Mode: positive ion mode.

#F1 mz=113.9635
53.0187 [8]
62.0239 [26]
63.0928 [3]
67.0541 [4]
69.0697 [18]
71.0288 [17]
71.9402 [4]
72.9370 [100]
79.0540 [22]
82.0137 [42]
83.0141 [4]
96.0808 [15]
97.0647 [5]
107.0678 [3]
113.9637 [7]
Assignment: No formula scored well. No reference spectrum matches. Observed at 50 s.

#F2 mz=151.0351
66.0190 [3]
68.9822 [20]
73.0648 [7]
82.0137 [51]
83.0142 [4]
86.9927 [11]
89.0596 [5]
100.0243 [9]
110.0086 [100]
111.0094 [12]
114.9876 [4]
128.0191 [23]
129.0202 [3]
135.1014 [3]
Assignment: Candidate ion formulas, none certain: C3H7N2O5+, score 0.13. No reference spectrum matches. Observed at 51 s.

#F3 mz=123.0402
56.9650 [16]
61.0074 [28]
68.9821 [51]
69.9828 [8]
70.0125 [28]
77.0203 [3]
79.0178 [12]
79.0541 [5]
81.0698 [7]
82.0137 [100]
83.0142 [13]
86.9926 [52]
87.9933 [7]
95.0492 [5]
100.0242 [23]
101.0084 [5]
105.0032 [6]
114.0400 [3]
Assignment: No formula scored well. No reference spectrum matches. Observed at 51 s.

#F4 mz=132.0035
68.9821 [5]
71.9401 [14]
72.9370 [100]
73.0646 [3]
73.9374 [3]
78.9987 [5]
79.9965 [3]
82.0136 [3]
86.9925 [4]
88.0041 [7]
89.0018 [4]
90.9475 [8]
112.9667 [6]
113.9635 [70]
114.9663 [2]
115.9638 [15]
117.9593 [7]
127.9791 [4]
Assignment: Reads as inorganic or metal-containing ion. Confidence 0.80. Observed at 52 s.

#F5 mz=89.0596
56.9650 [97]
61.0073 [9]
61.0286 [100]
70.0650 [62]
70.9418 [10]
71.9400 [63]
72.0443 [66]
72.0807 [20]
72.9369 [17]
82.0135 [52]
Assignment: Mass differences fit C2H4 to 61.0286. Fragments with one fitting formula: 61.0286 C2H5O2+. No formula scored well. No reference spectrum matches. Observed at 52 s.

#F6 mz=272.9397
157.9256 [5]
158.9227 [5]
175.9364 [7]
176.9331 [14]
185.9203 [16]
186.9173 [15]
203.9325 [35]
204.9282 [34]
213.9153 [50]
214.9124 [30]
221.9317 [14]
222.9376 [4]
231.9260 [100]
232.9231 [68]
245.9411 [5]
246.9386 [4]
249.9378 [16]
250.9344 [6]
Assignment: Reads as inorganic or metal-containing ion. Confidence 0.80. Observed at 52 s.

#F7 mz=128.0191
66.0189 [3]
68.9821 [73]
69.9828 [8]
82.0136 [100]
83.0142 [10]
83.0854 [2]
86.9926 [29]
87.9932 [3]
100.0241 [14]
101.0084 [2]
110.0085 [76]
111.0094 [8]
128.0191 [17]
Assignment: Reads as magnesium adduct ion (MgC3H6NO3+). Confidence 0.56. Observed at 52 s.

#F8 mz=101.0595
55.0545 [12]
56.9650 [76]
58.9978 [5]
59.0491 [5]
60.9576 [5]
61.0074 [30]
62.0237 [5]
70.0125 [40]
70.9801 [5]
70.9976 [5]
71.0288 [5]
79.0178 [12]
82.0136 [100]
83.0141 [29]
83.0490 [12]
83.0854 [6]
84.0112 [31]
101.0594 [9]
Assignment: C5H9O2+; most likely C5H8O2 as [M+H]+. No structure assigned. Some main peaks are unassigned, so the spectrum may be mixed. Observed at 52 s.

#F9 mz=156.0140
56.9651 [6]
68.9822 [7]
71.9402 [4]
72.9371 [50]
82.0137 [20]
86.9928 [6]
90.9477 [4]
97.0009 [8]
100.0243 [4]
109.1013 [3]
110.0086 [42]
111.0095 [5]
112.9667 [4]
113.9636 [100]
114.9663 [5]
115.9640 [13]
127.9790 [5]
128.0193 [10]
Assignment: Mass differences fit CO to 128.0193, CH2O2 to 110.0086, C2H2O3 to 82.0137. No formula scored well. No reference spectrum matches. Observed at 53 s.

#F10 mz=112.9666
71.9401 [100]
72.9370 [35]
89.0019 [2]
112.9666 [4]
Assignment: Reads as inorganic or metal-containing ion. Confidence 0.80. Observed at 53 s.

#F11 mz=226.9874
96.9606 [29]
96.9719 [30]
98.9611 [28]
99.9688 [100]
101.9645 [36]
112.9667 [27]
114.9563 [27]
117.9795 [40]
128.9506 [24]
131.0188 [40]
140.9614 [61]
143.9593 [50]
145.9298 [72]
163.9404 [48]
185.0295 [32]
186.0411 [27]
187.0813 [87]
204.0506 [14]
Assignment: Reads as inorganic or metal-containing ion. Confidence 0.80. Observed at 54 s.

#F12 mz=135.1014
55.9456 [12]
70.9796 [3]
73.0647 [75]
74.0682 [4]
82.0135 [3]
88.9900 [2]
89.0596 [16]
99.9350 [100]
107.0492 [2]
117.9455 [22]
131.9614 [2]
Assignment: Composition C6H15O3+; not identified further. Some main peaks are unassigned, so the spectrum may be mixed. Observed at 54 s.

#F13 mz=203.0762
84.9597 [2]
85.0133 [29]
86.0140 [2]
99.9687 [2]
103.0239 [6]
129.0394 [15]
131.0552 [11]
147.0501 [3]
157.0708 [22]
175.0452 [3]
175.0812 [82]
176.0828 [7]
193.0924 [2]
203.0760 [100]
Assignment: Mass differences fit CO to 175.0812, CH2O2 to 157.0708. No formula scored well. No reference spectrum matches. Observed at 55 s.

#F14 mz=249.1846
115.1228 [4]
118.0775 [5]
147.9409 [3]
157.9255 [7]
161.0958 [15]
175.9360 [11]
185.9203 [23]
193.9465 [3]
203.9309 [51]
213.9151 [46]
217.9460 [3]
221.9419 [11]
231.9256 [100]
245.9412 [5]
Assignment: Composition C16H25O2+; not identified further. This scan alone may not settle the call. Some main peaks are unassigned, so the spectrum may be mixed. Observed at 56 s.

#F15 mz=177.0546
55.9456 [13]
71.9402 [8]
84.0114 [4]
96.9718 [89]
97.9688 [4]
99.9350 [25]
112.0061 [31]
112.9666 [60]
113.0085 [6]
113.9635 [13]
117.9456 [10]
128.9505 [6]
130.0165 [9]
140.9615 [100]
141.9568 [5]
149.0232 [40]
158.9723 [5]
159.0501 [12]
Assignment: Tentative composition C10H9O3+. This scan alone may not settle the call. Some main peaks are unassigned, so the spectrum may be mixed. Observed at 57 s.

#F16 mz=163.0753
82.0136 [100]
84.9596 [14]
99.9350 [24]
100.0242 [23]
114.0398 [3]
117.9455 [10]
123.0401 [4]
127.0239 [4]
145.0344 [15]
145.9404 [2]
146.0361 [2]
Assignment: Tentative composition C10H11O2+. This scan alone may not settle the call. Some main peaks are unassigned, so the spectrum may be mixed. Observed at 58 s.

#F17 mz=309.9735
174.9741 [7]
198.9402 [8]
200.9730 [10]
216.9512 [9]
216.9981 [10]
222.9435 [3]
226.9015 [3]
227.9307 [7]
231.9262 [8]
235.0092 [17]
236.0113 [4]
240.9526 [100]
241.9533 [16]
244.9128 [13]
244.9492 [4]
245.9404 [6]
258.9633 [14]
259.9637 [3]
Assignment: Reads as inorganic or metal-containing ion. Confidence 0.80. Observed at 59 s.

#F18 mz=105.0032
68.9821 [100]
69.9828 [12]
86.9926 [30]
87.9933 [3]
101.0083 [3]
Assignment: Mass differences fit H2O to 86.9926, 2 H2O to 68.9821. No formula scored well. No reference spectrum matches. Observed at 59 s.

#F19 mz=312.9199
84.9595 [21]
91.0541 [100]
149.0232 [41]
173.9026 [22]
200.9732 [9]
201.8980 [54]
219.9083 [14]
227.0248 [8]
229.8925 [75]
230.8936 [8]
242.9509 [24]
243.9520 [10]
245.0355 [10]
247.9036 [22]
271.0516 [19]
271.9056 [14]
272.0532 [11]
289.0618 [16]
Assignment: Reads as inorganic or metal-containing ion. Confidence 0.80. Observed at 60 s.

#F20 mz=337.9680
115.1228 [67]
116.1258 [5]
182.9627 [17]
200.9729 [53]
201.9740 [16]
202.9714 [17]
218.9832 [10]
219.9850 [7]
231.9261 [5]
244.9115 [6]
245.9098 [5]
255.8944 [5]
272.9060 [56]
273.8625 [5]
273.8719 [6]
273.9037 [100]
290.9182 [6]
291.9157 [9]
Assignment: Reads as inorganic or metal-containing ion. Confidence 0.80. Observed at 60 s.

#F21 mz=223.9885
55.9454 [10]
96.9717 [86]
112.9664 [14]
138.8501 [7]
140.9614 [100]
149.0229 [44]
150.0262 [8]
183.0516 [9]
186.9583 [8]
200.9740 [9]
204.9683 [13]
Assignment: Reads as inorganic or metal-containing ion. Confidence 0.80. Observed at 60 s.

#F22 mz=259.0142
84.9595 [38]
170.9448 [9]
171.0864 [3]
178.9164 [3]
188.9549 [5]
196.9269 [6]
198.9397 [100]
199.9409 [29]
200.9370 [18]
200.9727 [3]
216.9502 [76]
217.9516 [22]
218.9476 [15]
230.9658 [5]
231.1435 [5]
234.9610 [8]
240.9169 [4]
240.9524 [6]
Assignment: Reads as inorganic or metal-containing ion. Confidence 0.80. Observed at 61 s.

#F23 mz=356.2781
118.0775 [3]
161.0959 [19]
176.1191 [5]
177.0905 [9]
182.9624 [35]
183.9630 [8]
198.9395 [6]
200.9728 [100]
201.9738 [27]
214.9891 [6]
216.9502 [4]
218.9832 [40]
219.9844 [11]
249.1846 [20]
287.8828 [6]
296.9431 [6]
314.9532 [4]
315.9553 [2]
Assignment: Tentative composition C20H38NO4+. This scan alone may not settle the call. Some main peaks are unassigned, so the spectrum may be mixed. Observed at 61 s.

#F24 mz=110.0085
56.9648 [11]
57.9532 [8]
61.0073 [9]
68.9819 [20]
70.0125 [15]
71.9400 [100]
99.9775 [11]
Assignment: Reads as inorganic or metal-containing ion. Confidence 0.65. Observed at 61 s.

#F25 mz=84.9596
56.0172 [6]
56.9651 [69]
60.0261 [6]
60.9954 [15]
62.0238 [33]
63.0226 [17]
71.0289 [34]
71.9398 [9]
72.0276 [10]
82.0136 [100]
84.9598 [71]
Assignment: Mass differences fit CO to 56.9651. No formula scored well. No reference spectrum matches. Observed at 63 s.

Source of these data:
Listed for the study as a whole: Aspergillaceae sp., Meruliaceae sp.
Mass spectrometer: Q Exactive Plus
Method: reverse phase LC-MS/MS, Q Exactive Plus
Material: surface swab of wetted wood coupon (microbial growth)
Extract: ethanol swab extract
Dataset: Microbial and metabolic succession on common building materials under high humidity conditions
Keywords: metabolomics, built environment, wood
